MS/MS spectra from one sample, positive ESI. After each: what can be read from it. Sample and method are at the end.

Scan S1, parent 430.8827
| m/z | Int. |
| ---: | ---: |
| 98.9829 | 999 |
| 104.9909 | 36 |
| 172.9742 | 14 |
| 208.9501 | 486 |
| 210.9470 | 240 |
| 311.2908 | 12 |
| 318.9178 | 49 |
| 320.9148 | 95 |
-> Reads as inorganic or metal-containing ion. Confidence 0.80. Observed at 5229 s.

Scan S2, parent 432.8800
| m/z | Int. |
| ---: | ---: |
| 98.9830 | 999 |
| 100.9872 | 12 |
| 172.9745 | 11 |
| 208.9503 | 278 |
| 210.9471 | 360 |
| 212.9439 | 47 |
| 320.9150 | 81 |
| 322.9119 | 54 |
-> Reads as inorganic or metal-containing ion. Confidence 0.80. Observed at 5238 s.

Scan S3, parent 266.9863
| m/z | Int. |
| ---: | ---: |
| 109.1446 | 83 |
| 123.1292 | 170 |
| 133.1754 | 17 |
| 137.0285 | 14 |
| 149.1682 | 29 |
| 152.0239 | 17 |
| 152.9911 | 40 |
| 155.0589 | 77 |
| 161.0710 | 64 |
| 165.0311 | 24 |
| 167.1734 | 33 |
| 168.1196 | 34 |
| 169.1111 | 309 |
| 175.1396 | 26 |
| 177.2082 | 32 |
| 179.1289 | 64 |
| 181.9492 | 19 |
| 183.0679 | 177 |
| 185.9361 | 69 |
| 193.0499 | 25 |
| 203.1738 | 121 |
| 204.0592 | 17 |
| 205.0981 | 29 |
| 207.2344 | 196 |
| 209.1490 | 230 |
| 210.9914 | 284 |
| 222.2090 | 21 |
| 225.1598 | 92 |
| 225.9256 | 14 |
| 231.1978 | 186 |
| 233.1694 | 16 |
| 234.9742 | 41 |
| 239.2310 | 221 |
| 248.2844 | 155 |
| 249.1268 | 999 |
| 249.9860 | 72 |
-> Reads as inorganic or metal-containing ion. A better scan would help confirm this. Confidence 0.78. Observed at 5247 s.

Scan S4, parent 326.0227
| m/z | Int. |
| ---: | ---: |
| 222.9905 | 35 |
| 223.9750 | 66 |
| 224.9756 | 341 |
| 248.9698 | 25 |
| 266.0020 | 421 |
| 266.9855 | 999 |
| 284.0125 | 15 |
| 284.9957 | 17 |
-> Reads as inorganic or metal-containing ion. Confidence 0.80. Observed at 5250 s.

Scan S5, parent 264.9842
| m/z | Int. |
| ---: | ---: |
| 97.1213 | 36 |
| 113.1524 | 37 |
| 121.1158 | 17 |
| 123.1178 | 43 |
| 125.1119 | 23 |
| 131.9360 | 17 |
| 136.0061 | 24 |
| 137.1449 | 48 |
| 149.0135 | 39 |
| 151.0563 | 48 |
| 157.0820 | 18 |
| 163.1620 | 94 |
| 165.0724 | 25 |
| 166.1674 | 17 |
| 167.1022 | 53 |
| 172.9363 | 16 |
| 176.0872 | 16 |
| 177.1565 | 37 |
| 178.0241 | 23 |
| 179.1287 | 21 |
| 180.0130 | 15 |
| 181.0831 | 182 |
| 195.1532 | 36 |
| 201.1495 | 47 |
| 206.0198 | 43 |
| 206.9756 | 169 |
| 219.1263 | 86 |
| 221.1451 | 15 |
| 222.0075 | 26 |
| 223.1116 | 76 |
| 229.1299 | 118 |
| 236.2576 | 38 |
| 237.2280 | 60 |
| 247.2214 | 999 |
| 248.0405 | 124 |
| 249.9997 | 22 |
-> Reads as inorganic or metal-containing ion. A better scan would help confirm this. Confidence 0.78. Observed at 5255 s.

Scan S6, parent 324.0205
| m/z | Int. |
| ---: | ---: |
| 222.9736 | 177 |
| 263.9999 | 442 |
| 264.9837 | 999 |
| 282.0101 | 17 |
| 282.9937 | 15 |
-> Mass differences fit C2H4O2 to 263.9999. Ranked ion formulas (unconfirmed): C10H14NO7S2+ (100% of fragment height). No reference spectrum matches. Observed at 5257 s.

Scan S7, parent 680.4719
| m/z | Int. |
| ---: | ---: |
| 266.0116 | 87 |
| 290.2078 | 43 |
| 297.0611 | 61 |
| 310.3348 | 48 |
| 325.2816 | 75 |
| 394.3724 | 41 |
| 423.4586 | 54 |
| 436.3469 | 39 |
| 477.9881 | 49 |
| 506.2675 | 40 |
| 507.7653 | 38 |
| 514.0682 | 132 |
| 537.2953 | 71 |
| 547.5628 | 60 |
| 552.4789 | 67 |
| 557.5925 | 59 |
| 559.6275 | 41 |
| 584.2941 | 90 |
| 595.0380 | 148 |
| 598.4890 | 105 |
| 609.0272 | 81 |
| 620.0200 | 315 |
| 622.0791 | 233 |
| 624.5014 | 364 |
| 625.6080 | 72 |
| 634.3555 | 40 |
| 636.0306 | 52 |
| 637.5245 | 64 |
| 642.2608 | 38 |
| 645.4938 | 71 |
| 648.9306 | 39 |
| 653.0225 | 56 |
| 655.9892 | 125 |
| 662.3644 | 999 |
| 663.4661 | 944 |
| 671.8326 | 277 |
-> Tentative composition C38H66NO9+. Observed at 5269 s.

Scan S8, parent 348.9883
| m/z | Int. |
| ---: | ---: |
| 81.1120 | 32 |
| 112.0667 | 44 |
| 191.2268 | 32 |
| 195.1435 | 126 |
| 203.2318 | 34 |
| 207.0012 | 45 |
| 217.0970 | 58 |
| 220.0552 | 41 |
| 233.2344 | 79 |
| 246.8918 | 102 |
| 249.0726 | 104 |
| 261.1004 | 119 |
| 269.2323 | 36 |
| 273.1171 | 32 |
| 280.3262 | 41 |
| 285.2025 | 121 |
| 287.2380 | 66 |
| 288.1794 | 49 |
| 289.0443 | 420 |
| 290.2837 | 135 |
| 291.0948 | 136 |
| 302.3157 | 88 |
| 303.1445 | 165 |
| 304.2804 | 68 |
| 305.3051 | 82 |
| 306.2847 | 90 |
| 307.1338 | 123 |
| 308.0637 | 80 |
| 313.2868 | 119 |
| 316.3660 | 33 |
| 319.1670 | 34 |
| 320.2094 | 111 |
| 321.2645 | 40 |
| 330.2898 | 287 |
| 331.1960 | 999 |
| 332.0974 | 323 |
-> Reads as inorganic or metal-containing ion. A better scan would help confirm this. Confidence 0.78. Observed at 5273 s.

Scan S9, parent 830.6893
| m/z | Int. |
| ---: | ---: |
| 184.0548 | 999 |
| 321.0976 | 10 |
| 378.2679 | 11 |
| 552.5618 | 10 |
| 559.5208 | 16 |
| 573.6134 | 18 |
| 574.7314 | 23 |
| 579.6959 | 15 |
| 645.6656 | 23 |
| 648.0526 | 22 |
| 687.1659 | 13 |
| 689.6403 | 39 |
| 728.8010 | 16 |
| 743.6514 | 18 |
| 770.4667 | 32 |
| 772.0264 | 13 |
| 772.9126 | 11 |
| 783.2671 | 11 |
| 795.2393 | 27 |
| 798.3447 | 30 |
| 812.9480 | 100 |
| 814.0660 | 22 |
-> Tentative composition C51H92NO7+. A better scan would help confirm this. Much of the strong signal is not assigned to this ion. Observed at 5283 s.

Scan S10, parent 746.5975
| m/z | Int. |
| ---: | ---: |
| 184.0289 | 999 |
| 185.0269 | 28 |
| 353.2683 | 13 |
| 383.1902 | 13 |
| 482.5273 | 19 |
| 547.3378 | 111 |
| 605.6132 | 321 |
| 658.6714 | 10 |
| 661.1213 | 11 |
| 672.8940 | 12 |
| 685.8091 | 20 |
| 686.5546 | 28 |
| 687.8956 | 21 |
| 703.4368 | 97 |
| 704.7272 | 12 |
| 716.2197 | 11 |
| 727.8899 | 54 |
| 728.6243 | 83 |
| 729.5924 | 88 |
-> Ranked ion formulas (unconfirmed): C42H86NO5P2+ (56% of fragment height). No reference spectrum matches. Observed at 5287 s.

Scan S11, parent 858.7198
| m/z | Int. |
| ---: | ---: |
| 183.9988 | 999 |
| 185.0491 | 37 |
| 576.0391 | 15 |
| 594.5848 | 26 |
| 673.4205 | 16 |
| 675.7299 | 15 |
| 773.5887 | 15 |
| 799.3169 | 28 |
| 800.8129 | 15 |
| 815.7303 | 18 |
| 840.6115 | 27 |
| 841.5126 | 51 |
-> Tentative composition C50H99NO7P+. What was isolated is the M+2 isotope of that ion. Observed at 5293 s.

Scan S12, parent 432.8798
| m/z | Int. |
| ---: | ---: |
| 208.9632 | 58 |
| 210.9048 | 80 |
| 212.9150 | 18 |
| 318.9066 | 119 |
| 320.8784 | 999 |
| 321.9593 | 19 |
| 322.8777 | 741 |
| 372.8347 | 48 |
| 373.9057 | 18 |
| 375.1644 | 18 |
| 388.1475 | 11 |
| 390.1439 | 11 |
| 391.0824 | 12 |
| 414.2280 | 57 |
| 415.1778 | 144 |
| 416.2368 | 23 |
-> Reads as inorganic or metal-containing ion. A better scan would help confirm this. Confidence 0.77. Observed at 5300 s.

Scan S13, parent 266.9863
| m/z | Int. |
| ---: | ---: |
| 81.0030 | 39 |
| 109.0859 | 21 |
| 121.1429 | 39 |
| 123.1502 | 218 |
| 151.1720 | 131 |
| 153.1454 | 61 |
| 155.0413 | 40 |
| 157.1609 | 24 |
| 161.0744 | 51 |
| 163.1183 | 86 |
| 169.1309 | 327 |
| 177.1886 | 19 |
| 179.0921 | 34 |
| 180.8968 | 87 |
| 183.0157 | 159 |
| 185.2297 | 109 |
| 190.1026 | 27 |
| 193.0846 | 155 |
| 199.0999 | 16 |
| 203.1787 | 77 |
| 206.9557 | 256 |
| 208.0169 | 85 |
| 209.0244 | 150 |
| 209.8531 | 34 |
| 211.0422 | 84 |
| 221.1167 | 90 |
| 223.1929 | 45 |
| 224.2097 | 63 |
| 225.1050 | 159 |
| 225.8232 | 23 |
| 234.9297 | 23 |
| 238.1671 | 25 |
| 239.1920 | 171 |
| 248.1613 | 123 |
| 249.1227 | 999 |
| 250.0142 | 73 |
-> Reads as inorganic or metal-containing ion. A better scan would help confirm this. Confidence 0.78. Observed at 5308 s.

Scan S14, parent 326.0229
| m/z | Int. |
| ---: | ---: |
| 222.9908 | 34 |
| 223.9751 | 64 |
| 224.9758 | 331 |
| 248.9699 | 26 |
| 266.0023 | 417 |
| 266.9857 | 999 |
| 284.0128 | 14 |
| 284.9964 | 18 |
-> Reads as inorganic or metal-containing ion. Confidence 0.80. Observed at 5310 s.

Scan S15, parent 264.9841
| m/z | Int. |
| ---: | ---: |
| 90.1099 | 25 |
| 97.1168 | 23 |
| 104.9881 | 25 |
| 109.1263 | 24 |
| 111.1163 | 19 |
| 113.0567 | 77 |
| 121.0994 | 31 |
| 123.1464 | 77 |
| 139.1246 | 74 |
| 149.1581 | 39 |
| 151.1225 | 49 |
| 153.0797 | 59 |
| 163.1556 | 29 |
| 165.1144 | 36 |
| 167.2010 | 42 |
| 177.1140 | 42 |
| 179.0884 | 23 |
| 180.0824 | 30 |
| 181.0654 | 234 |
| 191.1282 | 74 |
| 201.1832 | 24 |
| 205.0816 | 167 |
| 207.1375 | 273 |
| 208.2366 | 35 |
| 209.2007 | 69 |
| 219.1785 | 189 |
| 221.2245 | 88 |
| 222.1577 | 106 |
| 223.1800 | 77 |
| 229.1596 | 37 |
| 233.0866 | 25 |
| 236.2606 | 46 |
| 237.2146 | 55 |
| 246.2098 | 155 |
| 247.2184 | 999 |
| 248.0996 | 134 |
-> Reads as inorganic or metal-containing ion. A better scan would help confirm this. Confidence 0.78. Observed at 5316 s.

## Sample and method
Species: Homo sapiens
Instrument: LTQ Orbitrap Velos
Preparation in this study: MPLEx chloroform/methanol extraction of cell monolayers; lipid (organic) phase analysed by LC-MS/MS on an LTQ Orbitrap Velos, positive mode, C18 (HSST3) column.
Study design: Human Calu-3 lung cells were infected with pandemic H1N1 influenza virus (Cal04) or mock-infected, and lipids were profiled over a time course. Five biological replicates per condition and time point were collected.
Time: 24 h
Extract: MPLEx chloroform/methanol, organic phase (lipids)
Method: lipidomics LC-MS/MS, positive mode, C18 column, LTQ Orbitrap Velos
Material: cultured lung cells, lipid extract
Treatment: mock infection
Strain: Calu-3
Study: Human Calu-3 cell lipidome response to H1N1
